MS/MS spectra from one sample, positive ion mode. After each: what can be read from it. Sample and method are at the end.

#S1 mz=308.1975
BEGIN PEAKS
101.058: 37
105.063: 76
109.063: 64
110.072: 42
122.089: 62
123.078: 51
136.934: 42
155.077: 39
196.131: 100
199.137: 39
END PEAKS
Unknown. RT 24.9 min.

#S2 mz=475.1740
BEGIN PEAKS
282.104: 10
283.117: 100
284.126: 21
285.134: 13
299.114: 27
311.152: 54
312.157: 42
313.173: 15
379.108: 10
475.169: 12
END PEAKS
Likely formula C21H26N6O5S ([M+H]+, ion C21H27N6O5S+). Likely class: Benzene and substituted derivatives. RT 24.9 min.
Possible structures for C21H26N6O5S [M+H]+ (probability): 0.46 CCCc1nc(C)c2c(=O)[nH]c(-c3cc(S(=O)(=O)N4CCNC(=O)C4)ccc3OCC)nn12; 0.54 something else
Peak assignments: 379.108 C16H19N4O5S+ (loss of C5H8N2); 313.173 C19H25N2S+ (loss of C2H2N4O5); 312.157 C14H22N3O5+ (loss of C7H5N3S)

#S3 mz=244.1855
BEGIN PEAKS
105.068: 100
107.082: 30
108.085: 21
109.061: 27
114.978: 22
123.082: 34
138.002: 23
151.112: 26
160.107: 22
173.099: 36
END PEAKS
Not annotated. RT 24.1 min.

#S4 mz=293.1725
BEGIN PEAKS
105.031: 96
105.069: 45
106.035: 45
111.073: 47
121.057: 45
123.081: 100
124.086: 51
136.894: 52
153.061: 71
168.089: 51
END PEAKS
No annotation. RT 25.3 min.

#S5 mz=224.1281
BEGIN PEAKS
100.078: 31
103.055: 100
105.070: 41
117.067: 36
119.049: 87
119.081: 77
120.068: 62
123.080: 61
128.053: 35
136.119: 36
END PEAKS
Best ion formula, uncertain: C12H18NO3+. Some main peaks are unassigned, so the spectrum may be mixed. RT 25.1 min.

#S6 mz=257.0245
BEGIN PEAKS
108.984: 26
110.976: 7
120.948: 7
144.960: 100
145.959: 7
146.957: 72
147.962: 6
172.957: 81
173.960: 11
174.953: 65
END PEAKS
Reads as inorganic or metal-containing ion. RT 24.6 min.

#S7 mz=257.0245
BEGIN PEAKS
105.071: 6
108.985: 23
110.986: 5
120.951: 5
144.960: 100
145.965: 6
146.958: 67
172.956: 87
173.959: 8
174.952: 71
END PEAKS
Reads as inorganic or metal-containing ion. RT 23.7 min.

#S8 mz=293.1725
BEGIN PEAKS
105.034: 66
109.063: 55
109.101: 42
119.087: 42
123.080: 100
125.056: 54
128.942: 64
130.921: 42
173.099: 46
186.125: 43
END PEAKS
Unknown. RT 23.9 min.

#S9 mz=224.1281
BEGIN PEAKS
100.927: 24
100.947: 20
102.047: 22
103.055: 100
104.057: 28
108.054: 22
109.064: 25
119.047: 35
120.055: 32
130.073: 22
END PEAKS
Composition C12H18NO3+; not identified further. Some main peaks are unassigned, so the spectrum may be mixed. RT 24.6 min.

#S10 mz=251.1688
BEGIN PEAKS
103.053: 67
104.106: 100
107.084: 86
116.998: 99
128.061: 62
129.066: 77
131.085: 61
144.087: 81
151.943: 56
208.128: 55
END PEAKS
Low-mass fragments fit 104.106 C5H14NO+. RT 24.2 min.

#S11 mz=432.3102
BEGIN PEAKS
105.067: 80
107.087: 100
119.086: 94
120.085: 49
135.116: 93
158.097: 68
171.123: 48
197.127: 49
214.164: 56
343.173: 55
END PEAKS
Composition C26H42NO4+; not identified further. Some main peaks are unassigned, so the spectrum may be mixed. RT 25.3 min.

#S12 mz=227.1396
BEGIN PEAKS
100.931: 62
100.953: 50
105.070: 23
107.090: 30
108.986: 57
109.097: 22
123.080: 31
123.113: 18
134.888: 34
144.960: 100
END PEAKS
Best ion formula, uncertain: C11H19N2O3+. This ion alone may not settle the call. Some main peaks are unassigned, so the spectrum may be mixed. RT 23.8 min.

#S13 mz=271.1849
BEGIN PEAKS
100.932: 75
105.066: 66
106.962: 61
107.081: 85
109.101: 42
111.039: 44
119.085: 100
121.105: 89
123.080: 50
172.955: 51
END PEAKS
Low-mass fragments fit 109.101 C8H13+. RT 24.9 min.

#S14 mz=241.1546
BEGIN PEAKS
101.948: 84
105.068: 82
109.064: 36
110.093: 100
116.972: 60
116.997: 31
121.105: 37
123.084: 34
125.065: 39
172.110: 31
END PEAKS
Best ion formula, uncertain: C12H21N2O3+. Some main peaks are unassigned, so the spectrum may be mixed. RT 24.0 min.

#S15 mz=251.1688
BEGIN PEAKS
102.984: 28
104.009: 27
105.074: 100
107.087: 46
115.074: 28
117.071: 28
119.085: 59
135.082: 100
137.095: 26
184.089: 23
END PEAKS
Unassigned. RT 23.6 min.

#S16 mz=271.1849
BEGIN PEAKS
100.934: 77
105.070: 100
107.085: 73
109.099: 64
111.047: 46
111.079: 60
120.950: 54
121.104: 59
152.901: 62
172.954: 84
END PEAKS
No confident match or formula. RT 25.4 min.

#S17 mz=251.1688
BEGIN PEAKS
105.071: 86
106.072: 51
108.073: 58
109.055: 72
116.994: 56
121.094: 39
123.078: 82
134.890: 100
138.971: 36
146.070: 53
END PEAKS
Unknown. RT 25.3 min.

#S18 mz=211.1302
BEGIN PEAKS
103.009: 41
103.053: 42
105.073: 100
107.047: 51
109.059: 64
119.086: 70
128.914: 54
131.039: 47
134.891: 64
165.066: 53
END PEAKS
No annotation. RT 24.1 min.

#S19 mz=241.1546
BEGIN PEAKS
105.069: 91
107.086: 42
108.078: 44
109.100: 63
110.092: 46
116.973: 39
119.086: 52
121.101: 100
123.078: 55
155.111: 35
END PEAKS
Best ion formula, uncertain: C12H21N2O3+. Some main peaks are unassigned, so the spectrum may be mixed. RT 25.0 min.

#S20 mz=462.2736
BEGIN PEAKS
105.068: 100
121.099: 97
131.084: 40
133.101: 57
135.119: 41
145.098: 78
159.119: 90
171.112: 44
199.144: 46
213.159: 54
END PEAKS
Low-mass fragments fit 133.101 C10H13+. RT 25.2 min.

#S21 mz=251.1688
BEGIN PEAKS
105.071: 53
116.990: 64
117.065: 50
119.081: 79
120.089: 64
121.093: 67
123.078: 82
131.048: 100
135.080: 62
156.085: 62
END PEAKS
Low-mass fragments fit 119.081 C4H11N2O2+, 117.065 C4H9N2O2+. RT 24.7 min.

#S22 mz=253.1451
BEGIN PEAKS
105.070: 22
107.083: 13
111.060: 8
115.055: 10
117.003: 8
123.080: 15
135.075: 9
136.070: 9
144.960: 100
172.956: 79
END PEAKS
Best ion formula, uncertain: C14H21O4+. The call may need more than this one scan. Some main peaks are unassigned, so the spectrum may be mixed. RT 25.3 min.

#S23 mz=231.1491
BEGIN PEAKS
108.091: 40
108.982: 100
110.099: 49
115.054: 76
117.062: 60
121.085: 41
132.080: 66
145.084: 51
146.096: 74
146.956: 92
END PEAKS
Best ion formula, uncertain: C14H19N2O+. Some main peaks are unassigned, so the spectrum may be mixed. RT 24.2 min.

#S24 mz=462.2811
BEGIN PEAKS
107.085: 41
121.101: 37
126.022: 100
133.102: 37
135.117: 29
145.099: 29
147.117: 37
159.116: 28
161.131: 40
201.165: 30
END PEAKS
Low-mass fragments fit 147.117 C11H15+, 135.117 C10H15+, 133.102 C10H13+, 121.101 C9H13+, 107.085 C8H11+. RT 24.7 min.

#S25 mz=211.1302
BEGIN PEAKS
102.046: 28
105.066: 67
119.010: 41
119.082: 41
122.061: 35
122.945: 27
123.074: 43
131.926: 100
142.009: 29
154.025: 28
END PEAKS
Not annotated. RT 23.5 min.

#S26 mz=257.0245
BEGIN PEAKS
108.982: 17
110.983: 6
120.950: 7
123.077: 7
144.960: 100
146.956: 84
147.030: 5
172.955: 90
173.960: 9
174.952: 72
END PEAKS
Reads as inorganic or metal-containing ion. RT 25.1 min.

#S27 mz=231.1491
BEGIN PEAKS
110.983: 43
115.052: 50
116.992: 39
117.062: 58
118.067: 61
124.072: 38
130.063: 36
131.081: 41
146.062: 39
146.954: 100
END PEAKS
Best ion formula, uncertain: C14H19N2O+. Some main peaks are unassigned, so the spectrum may be mixed. RT 24.6 min.

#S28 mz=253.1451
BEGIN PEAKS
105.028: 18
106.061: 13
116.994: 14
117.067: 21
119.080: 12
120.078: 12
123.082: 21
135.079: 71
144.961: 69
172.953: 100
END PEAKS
Unknown. RT 24.9 min.

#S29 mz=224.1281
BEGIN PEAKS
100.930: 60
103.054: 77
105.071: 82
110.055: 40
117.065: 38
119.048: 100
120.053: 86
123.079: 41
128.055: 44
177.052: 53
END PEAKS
Composition C12H18NO3+; not identified further. Some main peaks are unassigned, so the spectrum may be mixed. RT 23.7 min.

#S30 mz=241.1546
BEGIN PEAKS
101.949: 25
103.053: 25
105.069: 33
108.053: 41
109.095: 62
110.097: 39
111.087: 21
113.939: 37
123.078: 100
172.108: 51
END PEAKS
Best ion formula, uncertain: C12H21N2O3+. Some main peaks are unassigned, so the spectrum may be mixed. RT 24.5 min.

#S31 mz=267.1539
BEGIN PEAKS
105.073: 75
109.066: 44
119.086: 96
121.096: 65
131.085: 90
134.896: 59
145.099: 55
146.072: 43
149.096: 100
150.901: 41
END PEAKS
Losses from the precursor: C6H10O4 to 121.096. Low-mass fragments fit 121.096 C4H13N2O2+, 119.086 C9H11+. RT 24.3 min.

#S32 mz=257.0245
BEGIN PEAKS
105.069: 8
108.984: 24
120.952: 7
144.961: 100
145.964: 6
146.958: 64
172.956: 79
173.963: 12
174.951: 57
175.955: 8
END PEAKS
Reads as inorganic or metal-containing ion. RT 24.2 min.

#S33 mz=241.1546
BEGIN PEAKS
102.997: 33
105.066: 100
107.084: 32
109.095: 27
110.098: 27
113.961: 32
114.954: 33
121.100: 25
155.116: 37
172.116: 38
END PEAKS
Likely formula C12H20N2O3 ([M+H]+, ion C12H21N2O3+). Some main peaks are unassigned, so the spectrum may be mixed. RT 23.6 min.

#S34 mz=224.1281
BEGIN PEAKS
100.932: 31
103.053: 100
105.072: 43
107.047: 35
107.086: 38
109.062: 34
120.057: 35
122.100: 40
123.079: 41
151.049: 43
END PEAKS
Composition C12H18NO3+; not identified further. Some main peaks are unassigned, so the spectrum may be mixed. RT 24.2 min.

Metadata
Listed for the study as a whole: rat, mouse
MS platform: 6530 QTOF/MS
Preparation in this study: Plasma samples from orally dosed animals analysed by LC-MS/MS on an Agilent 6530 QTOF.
Sample: material: plasma; time: 4 h
Study: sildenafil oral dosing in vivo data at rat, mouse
Tags: sildenafil, in vivo, oral dosing, rat, mouse
